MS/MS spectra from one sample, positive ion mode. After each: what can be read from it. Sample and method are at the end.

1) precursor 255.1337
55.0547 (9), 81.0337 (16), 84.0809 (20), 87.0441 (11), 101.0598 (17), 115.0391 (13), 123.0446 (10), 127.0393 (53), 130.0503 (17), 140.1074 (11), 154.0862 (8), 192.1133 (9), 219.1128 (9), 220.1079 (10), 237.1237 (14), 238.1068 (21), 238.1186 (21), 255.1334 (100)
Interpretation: Ion formula probably C12H19N2O4+. Class: Carboxylic acids and derivatives. This scan alone may not settle the call. Elutes at 37 s.
Peak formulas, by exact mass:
- 55.0547 = C4H7+
- 81.0337 = C5H5O+
- 84.0809 = C5H10N+
- 87.0441 = C4H7O2+
- 101.0598 = C5H9O2+
- 115.0391 = C5H7O3+
- 123.0446 = C7H7O2+
- 127.0393 = C6H7O3+
- 130.0503 = C5H8NO3+
- 140.1074 = C8H14NO+
- 154.0862 = C8H12NO2+
- 219.1128 = C12H15N2O2+ (2 H2O lost)
- 237.1237 = C12H17N2O3+ (H2O lost)
- 238.1068 = C12H16NO4+ (NH3 lost)
- 255.1334 = precursor

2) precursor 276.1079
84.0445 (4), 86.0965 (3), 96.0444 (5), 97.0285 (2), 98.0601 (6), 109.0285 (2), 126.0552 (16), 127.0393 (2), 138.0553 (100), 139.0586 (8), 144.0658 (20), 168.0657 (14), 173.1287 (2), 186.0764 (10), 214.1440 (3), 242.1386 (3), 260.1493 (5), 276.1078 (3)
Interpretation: [M+H-H2O]+ of C11H19NO8, probably N-Acetylmuramic Acid, CC(=O)NC1C(O)OC(CO)C(O)C1OC(C)C(=O)O. Class: Organooxygen compounds. Elutes at 30 s.
Peak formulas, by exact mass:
- 96.0444 = C5H6NO+
- 98.0601 = C5H8NO+
- 126.0552 = C6H8NO2+
- 138.0553 = C7H8NO2+
- 144.0658 = C6H10NO3+
- 168.0657 = C8H10NO3+
- 186.0764 = C8H12NO4+ (C3H6O3 lost)
- 276.1078 = precursor
Possible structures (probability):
- N-Acetylmuramic Acid, CC(=O)NC1C(O)OC(CO)C(O)C1OC(C)C(=O)O as [M+H-H2O]+ 0.76
- CC(O)=NC1C2OCC(O2)C(O)C1OC(C)C(=O)O as [M+H]+ 0.13
- something else 0.11

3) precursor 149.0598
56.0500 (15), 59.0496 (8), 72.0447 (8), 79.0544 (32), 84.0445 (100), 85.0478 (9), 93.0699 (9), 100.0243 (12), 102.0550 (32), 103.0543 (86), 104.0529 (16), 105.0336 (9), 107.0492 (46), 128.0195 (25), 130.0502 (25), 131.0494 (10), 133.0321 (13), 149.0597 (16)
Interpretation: C9H9O2+; most likely C9H8O2 as [M+H]+. No structure assigned. Much of the strong signal is not assigned to this ion. Elutes at 33 s.

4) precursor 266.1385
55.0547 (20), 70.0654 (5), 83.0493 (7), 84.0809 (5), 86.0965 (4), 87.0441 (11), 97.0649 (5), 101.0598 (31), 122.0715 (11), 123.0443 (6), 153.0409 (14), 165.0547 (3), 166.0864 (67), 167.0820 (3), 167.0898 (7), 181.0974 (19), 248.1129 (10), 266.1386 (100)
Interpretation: Ion formula probably C14H20NO4+. Elutes at 41 s.
Peak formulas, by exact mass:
- 55.0547 = C4H7+
- 70.0654 = C4H8N+
- 83.0493 = C5H7O+
- 84.0809 = C5H10N+
- 86.0965 = C5H12N+
- 87.0441 = C4H7O2+
- 97.0649 = C6H9O+
- 101.0598 = C5H9O2+
- 123.0443 = C7H7O2+
- 165.0547 = C9H9O3+
- 166.0864 = C9H12NO2+
- 266.1386 = precursor

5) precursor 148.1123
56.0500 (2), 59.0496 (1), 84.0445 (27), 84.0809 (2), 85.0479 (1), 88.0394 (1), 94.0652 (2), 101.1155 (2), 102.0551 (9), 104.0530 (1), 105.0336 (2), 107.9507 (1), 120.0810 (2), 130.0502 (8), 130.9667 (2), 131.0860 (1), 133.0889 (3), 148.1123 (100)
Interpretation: Composition C10H14N+; not identified further. Possibly formed in the source. Elutes at 42 s.

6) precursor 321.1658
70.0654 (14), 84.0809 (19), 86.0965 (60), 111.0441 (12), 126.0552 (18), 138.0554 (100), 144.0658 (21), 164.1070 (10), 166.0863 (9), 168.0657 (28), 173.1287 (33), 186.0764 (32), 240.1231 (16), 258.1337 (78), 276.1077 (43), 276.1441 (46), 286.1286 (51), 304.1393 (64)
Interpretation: C13H25N2O7+; most likely C13H24N2O7 as [M+H]+. No structure assigned. Elutes at 33 s.
Peak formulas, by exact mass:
- 70.0654 = C4H8N+
- 84.0809 = C5H10N+
- 86.0965 = C5H12N+
- 111.0441 = C6H7O2+
- 126.0552 = C6H8NO2+
- 138.0554 = C7H8NO2+
- 144.0658 = C6H10NO3+
- 164.1070 = C10H14NO+
- 166.0863 = C9H12NO2+
- 168.0657 = C8H10NO3+
- 173.1287 = C8H17N2O2+
- 186.0764 = C8H12NO4+
- 240.1231 = C12H18NO4+ (CH7NO3 lost)
- 258.1337 = C12H20NO5+ (CH5NO2 lost)
- 276.1077 = C11H18NO7+ (C2H7N lost)
- 276.1441 = C12H22NO6+ (CH3NO lost)
- 286.1286 = C13H20NO6+ (H2O + NH3 lost)
- 304.1393 = C13H22NO7+ (NH3 lost)

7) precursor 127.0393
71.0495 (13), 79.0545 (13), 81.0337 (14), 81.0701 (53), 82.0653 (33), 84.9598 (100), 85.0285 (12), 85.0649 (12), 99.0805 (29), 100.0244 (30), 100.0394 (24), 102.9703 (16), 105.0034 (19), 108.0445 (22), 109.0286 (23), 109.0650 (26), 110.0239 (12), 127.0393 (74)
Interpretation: Ion formula probably C6H7O3+. This scan alone may not settle the call. Much of the strong signal is not assigned to this ion. Elutes at 43 s.

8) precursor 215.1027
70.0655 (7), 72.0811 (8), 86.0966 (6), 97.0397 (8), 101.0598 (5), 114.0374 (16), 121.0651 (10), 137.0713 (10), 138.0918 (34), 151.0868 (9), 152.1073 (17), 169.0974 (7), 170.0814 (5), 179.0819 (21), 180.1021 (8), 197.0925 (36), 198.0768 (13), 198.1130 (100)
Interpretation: C9H15N2O4+; most likely C9H14N2O4 as [M+H]+. No structure assigned. Elutes at 44 s.

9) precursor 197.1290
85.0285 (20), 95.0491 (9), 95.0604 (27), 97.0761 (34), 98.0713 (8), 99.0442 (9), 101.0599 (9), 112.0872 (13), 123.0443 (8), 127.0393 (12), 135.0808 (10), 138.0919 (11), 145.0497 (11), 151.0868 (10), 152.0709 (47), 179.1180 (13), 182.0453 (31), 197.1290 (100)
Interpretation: Neutral losses: H2O to 179.1180, C2H7N to 152.0709, C2H6O to 151.0868. Low-mass fragments fit 152.0709 C8H10NO2+, 151.0868 C8H11N2O+, 138.0919 C8H12NO+, 135.0808 C9H11O+, 123.0443 C7H7O2+, 101.0599 C5H9O2+, 99.0442 C5H7O2+, 97.0761 C5H9N2+, 95.0604 C5H7N2+, 95.0491 C6H7O+, 85.0285 C4H5O2+. Elutes at 44 s.

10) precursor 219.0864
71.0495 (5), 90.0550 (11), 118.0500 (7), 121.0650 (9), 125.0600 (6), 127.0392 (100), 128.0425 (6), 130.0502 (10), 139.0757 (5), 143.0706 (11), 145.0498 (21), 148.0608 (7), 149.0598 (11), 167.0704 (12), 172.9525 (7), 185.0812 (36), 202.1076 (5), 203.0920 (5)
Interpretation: Ion formula probably C9H15O6+. This scan alone may not settle the call. Elutes at 43 s.
Peak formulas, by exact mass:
- 71.0495 = C4H7O+
- 121.0650 = C8H9O+ (CH6O5 lost)
- 125.0600 = C7H9O2+ (C2H6O4 lost)
- 127.0392 = C6H7O3+ (C3H8O3 lost)
- 139.0757 = C8H11O2+ (CH4O4 lost)
- 143.0706 = C7H11O3+ (C2H4O3 lost)
- 145.0498 = C6H9O4+ (C3H6O2 lost)

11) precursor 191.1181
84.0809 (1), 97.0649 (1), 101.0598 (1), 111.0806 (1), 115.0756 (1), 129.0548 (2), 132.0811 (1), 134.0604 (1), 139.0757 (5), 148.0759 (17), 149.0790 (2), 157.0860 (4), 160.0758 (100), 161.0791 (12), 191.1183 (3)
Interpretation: [M+H]+ of C11H14N2O, probably N-Methylserotonin, CNCCc1c[nH]c2ccc(O)cc12. Class: Indoles and derivatives. Elutes at 30 s.
Peak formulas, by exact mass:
- 148.0759 = C9H10NO+ (C2H5N lost)
- 160.0758 = C10H10NO+ (CH5N lost)
- 191.1183 = precursor
Possible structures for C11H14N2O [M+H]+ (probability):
- N-Methylserotonin, CNCCc1c[nH]c2ccc(O)cc12 0.78
- something else 0.22

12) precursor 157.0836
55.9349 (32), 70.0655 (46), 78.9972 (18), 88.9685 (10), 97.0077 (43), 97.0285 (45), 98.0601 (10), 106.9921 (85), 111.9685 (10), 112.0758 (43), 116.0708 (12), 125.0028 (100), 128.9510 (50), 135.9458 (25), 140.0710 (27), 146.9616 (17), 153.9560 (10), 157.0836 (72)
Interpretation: Low-mass fragments fit 116.0708 C5H10NO2+, 112.0758 C6H10NO+, 98.0601 C5H8NO+, 97.0285 C5H5O2+. Elutes at 39 s.

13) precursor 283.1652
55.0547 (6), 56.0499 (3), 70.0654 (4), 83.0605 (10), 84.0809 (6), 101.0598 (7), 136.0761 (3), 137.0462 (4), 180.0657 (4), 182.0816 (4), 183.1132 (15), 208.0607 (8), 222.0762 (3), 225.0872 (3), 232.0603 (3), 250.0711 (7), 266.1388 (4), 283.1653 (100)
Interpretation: Ion formula probably C14H23N2O4+. This scan alone may not settle the call. Elutes at 41 s.
Peak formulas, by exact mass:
- 55.0547 = C4H7+
- 56.0499 = C3H6N+
- 70.0654 = C4H8N+
- 83.0605 = C4H7N2+
- 84.0809 = C5H10N+
- 101.0598 = C5H9O2+
- 136.0761 = C8H10NO+
- 180.0657 = C9H10NO3+
- 182.0816 = C9H12NO3+
- 183.1132 = C9H15N2O2+
- 225.0872 = C10H13N2O4+ (C4H10 lost)
- 266.1388 = C14H20NO4+ (NH3 lost)
- 283.1653 = precursor

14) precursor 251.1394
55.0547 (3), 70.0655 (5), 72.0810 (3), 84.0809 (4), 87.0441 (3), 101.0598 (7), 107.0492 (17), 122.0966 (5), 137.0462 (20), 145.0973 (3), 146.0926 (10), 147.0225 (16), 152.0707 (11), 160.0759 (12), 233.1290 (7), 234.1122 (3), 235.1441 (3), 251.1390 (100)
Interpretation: Ion formula probably C13H19N2O3+. This scan alone may not settle the call. Elutes at 39 s.
Peak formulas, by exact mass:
- 55.0547 = C4H7+
- 70.0655 = C4H8N+
- 72.0810 = C4H10N+
- 84.0809 = C5H10N+
- 87.0441 = C4H7O2+
- 101.0598 = C5H9O2+
- 107.0492 = C7H7O+
- 122.0966 = C8H12N+
- 145.0973 = C6H13N2O2+
- 152.0707 = C8H10NO2+ (C5H9NO lost)
- 160.0759 = C10H10NO+ (C3H9NO2 lost)
- 233.1290 = C13H17N2O2+ (H2O lost)
- 234.1122 = C13H16NO3+ (NH3 lost)
- 251.1390 = precursor

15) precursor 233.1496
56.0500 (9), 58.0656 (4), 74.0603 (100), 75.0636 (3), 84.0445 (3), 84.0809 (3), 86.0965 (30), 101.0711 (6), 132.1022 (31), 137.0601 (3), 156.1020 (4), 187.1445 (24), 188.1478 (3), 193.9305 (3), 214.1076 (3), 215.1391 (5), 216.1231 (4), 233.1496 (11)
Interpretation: C10H21N2O4+; most likely C10H20N2O4 as [M+H]+. No structure assigned. Class: Carboxylic acids and derivatives. Elutes at 32 s.
Peak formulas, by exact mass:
- 56.0500 = C3H6N+
- 74.0603 = C3H8NO+
- 86.0965 = C5H12N+
- 101.0711 = C4H9N2O+
- 132.1022 = C6H14NO2+
- 187.1445 = C9H19N2O2+ (CH2O2 lost)
- 215.1391 = C10H19N2O3+ (H2O lost)
- 216.1231 = C10H18NO4+ (NH3 lost)
- 233.1496 = precursor
Possible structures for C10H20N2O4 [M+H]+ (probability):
- Threonylleucine, CC(C)CC(NC(=O)C(N)C(C)O)C(=O)O 0.30
- Thr-Ile, CCC(C)C(NC(=O)C(N)C(C)O)C(=O)O 0.10
- something else 0.60

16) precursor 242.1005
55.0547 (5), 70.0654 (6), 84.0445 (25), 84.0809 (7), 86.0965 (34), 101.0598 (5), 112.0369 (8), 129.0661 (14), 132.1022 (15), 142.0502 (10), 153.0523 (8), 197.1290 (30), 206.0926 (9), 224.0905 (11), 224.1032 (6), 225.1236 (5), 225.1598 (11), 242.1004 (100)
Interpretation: Tentatively pantothenic acid, CC(C)(CO)C(O)C(=O)NCCC(=O)O (C9H17NO5, [M+Na]+). Elutes at 37 s.
Peak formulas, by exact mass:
- 55.0547 = C4H7+
- 70.0654 = C4H8N+
- 84.0445 = C4H6NO+
- 84.0809 = C5H10N+
- 86.0965 = C5H12N+
- 101.0598 = C5H9O2+
- 112.0369 = C3H7NNaO2+
- 132.1022 = C6H14NO2+
- 142.0502 = C6H8NO3+
- 153.0523 = C6H10NaO3+ (C3H7NO2 lost)
- 224.0905 = C9H15NNaO4+ (H2O lost)
- 242.1004 = precursor
Possible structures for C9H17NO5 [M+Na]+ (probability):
- pantothenic acid, CC(C)(CO)C(O)C(=O)NCCC(=O)O 0.57
- something else 0.43

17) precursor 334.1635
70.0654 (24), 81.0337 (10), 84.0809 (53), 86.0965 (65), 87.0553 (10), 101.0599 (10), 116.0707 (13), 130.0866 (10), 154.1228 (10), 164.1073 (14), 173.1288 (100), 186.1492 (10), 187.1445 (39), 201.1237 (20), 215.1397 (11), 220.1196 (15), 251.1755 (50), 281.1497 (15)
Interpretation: Low-mass fragments fit 173.1288 C8H17N2O2+, 164.1073 C10H14NO+, 154.1228 C9H16NO+, 130.0866 C6H12NO2+, 116.0707 C5H10NO2+, 101.0599 C5H9O2+, 87.0553 C3H7N2O+, 86.0965 C5H12N+, 84.0809 C5H10N+, 81.0337 C5H5O+, 70.0654 C4H8N+. Elutes at 29 s.

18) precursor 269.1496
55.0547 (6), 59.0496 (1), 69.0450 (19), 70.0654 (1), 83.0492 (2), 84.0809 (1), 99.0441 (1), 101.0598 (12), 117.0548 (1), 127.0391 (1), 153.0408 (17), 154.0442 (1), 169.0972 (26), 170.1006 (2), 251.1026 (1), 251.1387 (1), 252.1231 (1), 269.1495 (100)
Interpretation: Ion formula probably C13H21N2O4+. Elutes at 31 s.
Peak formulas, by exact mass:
- 55.0547 = C4H7+
- 69.0450 = C3H5N2+
- 83.0492 = C5H7O+
- 84.0809 = C5H10N+
- 99.0441 = C5H7O2+
- 101.0598 = C5H9O2+
- 117.0548 = C5H9O3+
- 169.0972 = C8H13N2O2+
- 269.1495 = precursor
Possible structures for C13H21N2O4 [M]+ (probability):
- O=C(O)CCCCn1cc[n+](CCCCC(=O)O)c1 (in silico) 0.17
- something else 0.83

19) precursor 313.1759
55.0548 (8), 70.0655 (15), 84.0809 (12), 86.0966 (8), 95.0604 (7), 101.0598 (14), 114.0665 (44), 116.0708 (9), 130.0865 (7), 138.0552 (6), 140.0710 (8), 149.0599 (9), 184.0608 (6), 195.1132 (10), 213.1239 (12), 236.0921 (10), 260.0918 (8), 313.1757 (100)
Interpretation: Ion formula probably C15H25N2O5+. This scan alone may not settle the call. Elutes at 38 s.
Peak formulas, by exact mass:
- 55.0548 = C4H7+
- 70.0655 = C4H8N+
- 84.0809 = C5H10N+
- 86.0966 = C5H12N+
- 95.0604 = C5H7N2+
- 101.0598 = C5H9O2+
- 130.0865 = C6H12NO2+
- 138.0552 = C7H8NO2+
- 140.0710 = C7H10NO2+
- 149.0599 = C9H9O2+
- 184.0608 = C8H10NO4+
- 195.1132 = C10H15N2O2+
- 213.1239 = C10H17N2O3+
- 236.0921 = C12H14NO4+ (C3H11NO lost)
- 313.1757 = precursor

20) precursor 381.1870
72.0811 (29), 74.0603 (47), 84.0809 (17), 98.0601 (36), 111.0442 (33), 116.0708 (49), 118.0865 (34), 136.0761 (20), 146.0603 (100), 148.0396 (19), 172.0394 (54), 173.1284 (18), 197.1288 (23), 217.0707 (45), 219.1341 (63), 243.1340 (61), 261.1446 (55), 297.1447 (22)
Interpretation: C15H29N2O9+; most likely C15H28N2O9 as [M+H]+. No structure assigned. This scan alone may not settle the call. Elutes at 37 s.
Peak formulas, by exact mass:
- 72.0811 = C4H10N+
- 74.0603 = C3H8NO+
- 84.0809 = C5H10N+
- 98.0601 = C5H8NO+
- 111.0442 = C6H7O2+
- 116.0708 = C5H10NO2+
- 118.0865 = C5H12NO2+
- 136.0761 = C8H10NO+
- 146.0603 = C9H8NO+
- 148.0396 = C8H6NO2+
- 172.0394 = C10H6NO2+
- 173.1284 = C8H17N2O2+
- 197.1288 = C10H17N2O2+
- 217.0707 = C9H13O6+
- 219.1341 = C9H19N2O4+
- 243.1340 = C11H19N2O4+
- 261.1446 = C11H21N2O5+
- 297.1447 = C14H21N2O5+ (CH8O4 lost)

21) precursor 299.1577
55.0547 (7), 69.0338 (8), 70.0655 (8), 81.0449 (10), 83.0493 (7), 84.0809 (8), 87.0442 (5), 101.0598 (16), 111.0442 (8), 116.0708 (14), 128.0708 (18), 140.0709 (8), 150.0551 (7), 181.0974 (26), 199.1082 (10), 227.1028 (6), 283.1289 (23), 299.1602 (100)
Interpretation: Low-mass fragments fit 128.0708 C6H10NO2+, 116.0708 C5H10NO2+, 101.0598 C5H9O2+, 87.0442 C4H7O2+, 84.0809 C5H10N+, 83.0493 C5H7O+, 81.0449 C4H5N2+, 70.0655 C4H8N+, 69.0338 C4H5O+, 55.0547 C4H7+. Elutes at 29 s.

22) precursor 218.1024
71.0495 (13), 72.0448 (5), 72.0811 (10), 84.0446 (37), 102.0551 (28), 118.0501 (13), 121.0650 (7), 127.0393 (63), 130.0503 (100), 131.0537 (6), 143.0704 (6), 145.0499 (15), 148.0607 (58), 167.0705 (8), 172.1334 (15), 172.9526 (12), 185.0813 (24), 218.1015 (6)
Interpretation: Tentatively 2-(butanoylamino)pentanedioic acid, CCCC(=O)NC(CCC(=O)O)C(=O)O (C9H15NO5, [M+H]+). Class: Carboxylic acids and derivatives. Elutes at 45 s.
Peak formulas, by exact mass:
- 71.0495 = C4H7O+
- 72.0448 = C3H6NO+
- 72.0811 = C4H10N+
- 84.0446 = C4H6NO+
- 102.0551 = C4H8NO2+
- 118.0501 = C4H8NO3+
- 121.0650 = C8H9O+ (CH7NO4 lost)
- 127.0393 = C6H7O3+ (C3H9NO2 lost)
- 130.0503 = C5H8NO3+ (C4H8O2 lost)
- 143.0704 = C7H11O3+ (C2H5NO2 lost)
- 145.0499 = C6H9O4+ (C3H7NO lost)
- 148.0607 = C5H10NO4+ (C4H6O lost)
- 218.1015 = precursor
Possible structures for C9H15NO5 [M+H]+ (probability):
- 2-(butanoylamino)pentanedioic acid, CCCC(=O)NC(CCC(=O)O)C(=O)O 0.65
- something else 0.35

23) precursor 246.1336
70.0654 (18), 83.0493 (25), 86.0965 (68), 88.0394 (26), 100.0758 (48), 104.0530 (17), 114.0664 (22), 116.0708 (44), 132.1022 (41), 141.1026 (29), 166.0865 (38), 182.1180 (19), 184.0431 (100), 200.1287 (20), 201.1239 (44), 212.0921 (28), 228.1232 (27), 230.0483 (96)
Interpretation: C11H20NO5+; most likely C11H19NO5 as [M+H]+. No structure assigned. Class: Carboxylic acids and derivatives. Elutes at 35 s.
Peak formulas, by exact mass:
- 70.0654 = C4H8N+
- 83.0493 = C5H7O+
- 86.0965 = C5H12N+
- 88.0394 = C3H6NO2+
- 100.0758 = C5H10NO+
- 116.0708 = C5H10NO2+
- 132.1022 = C6H14NO2+
- 166.0865 = C9H12NO2+ (C2H8O3 lost)
- 182.1180 = C10H16NO2+ (CH2O2 + H2O lost)
- 200.1287 = C10H18NO3+ (CH2O2 lost)
- 212.0921 = C10H14NO4+ (CH6O lost)
- 228.1232 = C11H18NO4+ (H2O lost)

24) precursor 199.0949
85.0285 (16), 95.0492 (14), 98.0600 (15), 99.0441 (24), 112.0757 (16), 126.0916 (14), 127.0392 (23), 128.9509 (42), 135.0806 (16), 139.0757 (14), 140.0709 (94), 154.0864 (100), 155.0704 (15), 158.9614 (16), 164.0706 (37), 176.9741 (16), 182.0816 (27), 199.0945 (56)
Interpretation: Ion formula probably C8H16NaO4+. This ion alone may not settle the call. Much of the strong signal is not assigned to this ion. Elutes at 43 s.

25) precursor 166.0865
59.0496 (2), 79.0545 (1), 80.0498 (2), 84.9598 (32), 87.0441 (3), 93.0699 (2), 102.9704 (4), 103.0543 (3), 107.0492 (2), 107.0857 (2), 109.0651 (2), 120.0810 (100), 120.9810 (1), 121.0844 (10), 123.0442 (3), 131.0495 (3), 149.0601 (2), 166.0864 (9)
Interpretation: [M+H]+ of C9H11NO2, probably Phenylalanine, NC(Cc1ccccc1)C(=O)O. Elutes at 39 s.
Peak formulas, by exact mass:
- 120.0810 = C8H10N+ phenylalanine immonium
- 166.0864 = precursor
Possible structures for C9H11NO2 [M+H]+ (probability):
- Phenylalanine, NC(Cc1ccccc1)C(=O)O 0.83
- something else 0.17
